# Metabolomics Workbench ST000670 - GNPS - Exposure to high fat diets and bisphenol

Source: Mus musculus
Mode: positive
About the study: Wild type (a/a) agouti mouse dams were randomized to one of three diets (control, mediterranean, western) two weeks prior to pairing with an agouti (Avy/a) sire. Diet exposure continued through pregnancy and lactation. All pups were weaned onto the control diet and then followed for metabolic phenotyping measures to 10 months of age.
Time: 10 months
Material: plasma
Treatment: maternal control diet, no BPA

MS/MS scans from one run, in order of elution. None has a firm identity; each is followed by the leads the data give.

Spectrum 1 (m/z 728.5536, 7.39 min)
728.558:100[C41H79NO7P+ (precursor)] 337.273:48[C21H37O3+] 392.292:22[C20H43NO4P+] 587.538:14[C39H71O3+] 460.282:3[C23H43NO6P+] 307.299:2 710.542:2 294.315:1
Result: Tentatively the lipid PE O-36:3 (C41H78NO7P, [M+H]+).

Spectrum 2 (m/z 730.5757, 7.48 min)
589.555:100[C39H73O3+] 730.574:89[C41H81NO7P+ (precursor)] 605.314:21 279.114:7[C15H20O3P+]
Result: Ion formula probably C41H81NO7P+. Likely class: Glycerophospholipids.

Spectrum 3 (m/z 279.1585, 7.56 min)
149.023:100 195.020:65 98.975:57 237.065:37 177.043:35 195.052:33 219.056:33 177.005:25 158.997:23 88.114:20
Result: Ion C16H23O4+, likely [M+H]+ of C16H22O4; structure open. Much of the strong signal is not assigned to this ion.

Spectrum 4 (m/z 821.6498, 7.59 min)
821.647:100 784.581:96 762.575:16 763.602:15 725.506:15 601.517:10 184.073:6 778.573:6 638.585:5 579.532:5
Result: Ion formula probably C46H91N2NaO6P+.

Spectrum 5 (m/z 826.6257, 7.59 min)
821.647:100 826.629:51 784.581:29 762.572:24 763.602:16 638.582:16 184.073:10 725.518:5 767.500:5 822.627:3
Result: Ion formula probably C47H89NO8P+. A better scan would help confirm this.

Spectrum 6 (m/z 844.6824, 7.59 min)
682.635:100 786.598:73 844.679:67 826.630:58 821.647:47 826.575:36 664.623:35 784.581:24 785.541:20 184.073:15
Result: Ion formula C48H94NO10+; adduct and structure open. A better scan would help confirm this.

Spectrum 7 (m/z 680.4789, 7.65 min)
663.452:100[C42H64O4P+ (NH3 lost)] 607.391:32[C38H56O4P+ (C4H11N lost)] 551.329:23[C34H48O4P+] 495.266:19[C30H40O4P+] 680.481:10[C42H67NO4P+ (precursor)] 439.204:4[C26H32O4P+]
Result: [M+NH4]+ of C42H63O4P, probably Tris(2,4-di-tert-butylphenyl)phosphate, CC(C)(C)c1ccc(OP(=O)(Oc2ccc(C(C)(C)C)cc2C(C)(C)C)Oc2ccc(C(C)(C)C)cc2C(C)(C)C)c(C(C)(C)C)c1. Likely class: Organic phosphoric acids and derivatives.
Chance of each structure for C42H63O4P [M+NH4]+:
- Tris(2,4-di-tert-butylphenyl)phosphate, CC(C)(C)c1ccc(OP(=O)(Oc2ccc(C(C)(C)C)cc2C(C)(C)C)Oc2ccc(C(C)(C)C)cc2C(C)(C)C)c(C(C)(C)C)c1, p=73%
- tris(3,5-ditert-butylphenyl) phosphate, CC(C)(C)c1cc(OP(=O)(Oc2cc(C(C)(C)C)cc(C(C)(C)C)c2)Oc2cc(C(C)(C)C)cc(C(C)(C)C)c2)cc(C(C)(C)C)c1, p=4%
- something else, p=23%

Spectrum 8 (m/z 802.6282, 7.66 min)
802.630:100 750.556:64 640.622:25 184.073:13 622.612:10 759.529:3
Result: Ion formula probably C45H89NO8P+. A better scan would help confirm this.

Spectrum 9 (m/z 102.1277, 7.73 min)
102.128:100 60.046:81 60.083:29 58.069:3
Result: Ion formula probably C6H16N+.

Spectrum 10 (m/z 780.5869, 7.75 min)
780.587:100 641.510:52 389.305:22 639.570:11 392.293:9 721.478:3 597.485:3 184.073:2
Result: Ion formula C45H83NO7P+; adduct and structure open.

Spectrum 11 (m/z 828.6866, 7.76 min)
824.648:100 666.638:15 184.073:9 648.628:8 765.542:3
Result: Ion formula probably C48H94NO9+. Much of the strong signal is not assigned to this ion.

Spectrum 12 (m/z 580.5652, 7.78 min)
562.554:100[C37H72NO2+ (H2O lost)] 537.391:80 264.268:29[C18H34N+] 537.485:26 292.296:10 544.536:8 478.393:6 478.345:4 298.302:4 545.482:3
Result: Ion C37H74NO3+, likely [M+H]+ of C37H73NO3; structure open. A better scan would help confirm this.

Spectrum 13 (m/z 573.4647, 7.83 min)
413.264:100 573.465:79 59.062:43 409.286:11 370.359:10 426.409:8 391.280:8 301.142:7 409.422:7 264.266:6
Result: Ion formula C35H66KO3+; adduct and structure open. Another ion of the same compound would help confirm this. Much of the strong signal is not assigned to this ion.

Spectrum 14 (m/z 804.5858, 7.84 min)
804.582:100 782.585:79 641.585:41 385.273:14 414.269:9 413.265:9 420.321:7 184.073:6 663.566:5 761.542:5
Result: Ion formula probably C45H84NNaO7P+.

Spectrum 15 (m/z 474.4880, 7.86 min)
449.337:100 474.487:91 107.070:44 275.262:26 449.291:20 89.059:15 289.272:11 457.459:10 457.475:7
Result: Small ions: 107.070 C4H11O3+, 89.059 C4H9O2+. No formula scored well. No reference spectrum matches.

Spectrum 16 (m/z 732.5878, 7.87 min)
732.587:100[C41H83NO7P+ (precursor)] 591.568:91[C39H75O3+] 264.268:15[C18H34N+] 552.533:10[C35H70NO3+] 534.521:8[C35H68NO2+]
Result: Probably LPE 36:1, C41H82NO7P, as [M+H]+.

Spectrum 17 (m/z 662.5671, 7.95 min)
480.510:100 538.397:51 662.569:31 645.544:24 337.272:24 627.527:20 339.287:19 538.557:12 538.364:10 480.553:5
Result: Ion formula probably C41H76NO5+. A better scan would help confirm this.

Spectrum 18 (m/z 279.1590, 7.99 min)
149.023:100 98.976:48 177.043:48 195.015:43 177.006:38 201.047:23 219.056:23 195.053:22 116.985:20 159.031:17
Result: Ion C16H23O4+, likely [M+H]+ of C16H22O4; structure open. Much of the strong signal is not assigned to this ion.

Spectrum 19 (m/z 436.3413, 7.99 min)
149.023:100[C8H5O3+] 391.283:30[C24H39O4+ (C2H7N lost)] 436.339:17[C26H46NO4+ (precursor)] 167.034:9[C8H7O4+] 279.159:7[C16H23O4+]
Result: Ion C26H46NO4+, likely [M+NH4]+ of C26H42O4; structure open. Likely class: Benzene and substituted derivatives. A better scan would help confirm this.

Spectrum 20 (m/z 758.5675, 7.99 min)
617.587:100[C41H77O3+] 184.073:16[C5H15NO4P+] 391.284:4 436.344:3
Result: Probably PC 34:2, C42H80NO8P, as [M+H]+.

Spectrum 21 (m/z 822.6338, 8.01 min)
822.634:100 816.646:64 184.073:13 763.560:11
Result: Ion formula probably C46H90NNaO7P+. Another ion of the same compound would help confirm this.

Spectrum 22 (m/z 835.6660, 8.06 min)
835.667:100[C47H93N2NaO6P+ (precursor)] 812.612:19 776.591:16[C44H84NNaO6P+ (C3H9N lost)] 652.599:8 753.540:1 184.073:1 794.686:1 832.993:1 629.545:1 694.620:1
Result: Ion formula C47H93N2NaO6P+; adduct and structure open. Likely class: Sphingolipids.

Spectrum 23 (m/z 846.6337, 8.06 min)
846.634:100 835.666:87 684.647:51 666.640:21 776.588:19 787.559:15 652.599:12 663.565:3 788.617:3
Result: Ion formula probably C48H90NNaO7P+.

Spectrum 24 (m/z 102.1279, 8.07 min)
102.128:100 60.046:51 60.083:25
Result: Ion formula probably C6H16N+.

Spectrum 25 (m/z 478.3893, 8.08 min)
88.113:100[C5H14N+] 413.265:59 478.388:23[C29H52NO4+ (precursor)]
Result: Ion formula probably C29H52NO4+. A better scan would help confirm this.

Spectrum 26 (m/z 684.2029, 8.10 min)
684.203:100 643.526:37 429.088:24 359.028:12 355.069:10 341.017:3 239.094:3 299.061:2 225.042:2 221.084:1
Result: Reads as siloxane background ion.

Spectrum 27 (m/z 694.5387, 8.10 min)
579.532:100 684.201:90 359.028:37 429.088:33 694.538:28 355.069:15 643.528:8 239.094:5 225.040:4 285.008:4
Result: Ion formula C37H77NO8P+; adduct and structure open.

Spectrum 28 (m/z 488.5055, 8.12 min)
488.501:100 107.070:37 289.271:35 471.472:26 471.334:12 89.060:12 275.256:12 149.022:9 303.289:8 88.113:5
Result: Small ions: 107.070 C4H11O3+, 89.060 C4H9O2+. Commonly read as 89.060 (polyethylene glycol unit), though other structures fit. No formula scored well. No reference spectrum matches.

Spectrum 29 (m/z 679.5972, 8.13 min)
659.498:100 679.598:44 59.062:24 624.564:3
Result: Reads as inorganic or metal-containing ion. A better scan would help confirm this.

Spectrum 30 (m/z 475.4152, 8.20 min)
149.059:100[C9H9O2+] 391.284:77 419.353:72[C27H47O3+ (C4H8 lost)] 149.022:59 107.049:54[C7H7O+] 436.343:47 167.070:43[C9H11O3+] 475.413:23[C31H55O3+ (precursor)] 163.112:21[C11H15O+] 279.157:17
Result: [M+H]+ of C31H54O3; a weak lead is tetradecyl 3-(3,5-ditert-butyl-4-hydroxyphenyl)propanoate, CCCCCCCCCCCCCCOC(=O)CCc1cc(C(C)(C)C)c(O)c(C(C)(C)C)c1 or something close to it. Likely class: Fatty Acyls.
Chance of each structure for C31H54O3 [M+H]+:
- octadecyl 3-(3-tert-butyl-4-hydroxyphenyl)propanoate, CCCCCCCCCCCCCCCCCCOC(=O)CCc1ccc(O)c(C(C)(C)C)c1, p=30%
- tetradecyl 3-(3,5-ditert-butyl-4-hydroxyphenyl)propanoate, CCCCCCCCCCCCCCOC(=O)CCc1cc(C(C)(C)C)c(O)c(C(C)(C)C)c1, p=19%
- octadecan-2-yl 3-(3-tert-butyl-4-hydroxyphenyl)propanoate, CCCCCCCCCCCCCCCCC(C)OC(=O)CCc1ccc(O)c(C(C)(C)C)c1, p=4%
- CC(C)CCCCCCCCCCCOC(=O)CCc1cc(C(C)(C)C)c(O)c(C(C)(C)C)c1, p=4%
- octadecyl 3-(3-butan-2-yl-4-hydroxyphenyl)propanoate, CCCCCCCCCCCCCCCCCCOC(=O)CCc1ccc(O)c(C(C)CC)c1, p=3%
- something else, p=40%

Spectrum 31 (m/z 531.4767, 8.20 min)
419.350:100[C27H47O3+] 475.413:63[C31H55O3+ (C4H8 lost)] 149.059:57 167.070:31[C9H11O3+] 391.281:22 107.050:21[C7H7O+] 531.470:18 163.111:14 436.338:13 475.457:12
Result: Ion C35H63O3+, likely [M+H]+ of C35H62O3; structure open. Likely class: Fatty Acyls. A better scan would help confirm this.
Chance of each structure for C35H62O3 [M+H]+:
- Irganox 1076, CCCCCCCCCCCCCCCCCCOC(=O)CCc1cc(C(C)(C)C)c(O)c(C(C)(C)C)c1, p=30%
- octadecyl 3-(2,3-ditert-butyl-4-hydroxyphenyl)propanoate, CCCCCCCCCCCCCCCCCCOC(=O)CCc1ccc(O)c(C(C)(C)C)c1C(C)(C)C, p=6%
- octadecyl 3-(2,6-ditert-butyl-4-hydroxyphenyl)propanoate, CCCCCCCCCCCCCCCCCCOC(=O)CCc1c(C(C)(C)C)cc(O)cc1C(C)(C)C, p=5%
- CCCCCCCCCCCCCCCC(CC)OC(=O)CCc1cc(C(C)(C)C)c(O)c(C(C)(C)C)c1, p=4%
- CC(C)CCCCCCCCCCCCCCCOC(=O)CCc1cc(C(C)(C)C)c(O)c(C(C)(C)C)c1, p=3%
- something else, p=52%

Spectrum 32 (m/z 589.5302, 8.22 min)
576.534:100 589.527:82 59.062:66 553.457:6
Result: Ion formula C37H69N2O3+; adduct and structure open. Another ion of the same compound would help confirm this. Much of the strong signal is not assigned to this ion.

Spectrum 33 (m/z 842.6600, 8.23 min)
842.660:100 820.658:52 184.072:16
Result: Ion formula probably C48H93NO8P+. A better scan would help confirm this.

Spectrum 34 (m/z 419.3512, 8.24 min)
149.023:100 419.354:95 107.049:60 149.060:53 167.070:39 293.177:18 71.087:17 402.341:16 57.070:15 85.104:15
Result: Ion formula probably C27H47O3+. Possibly formed in the source.
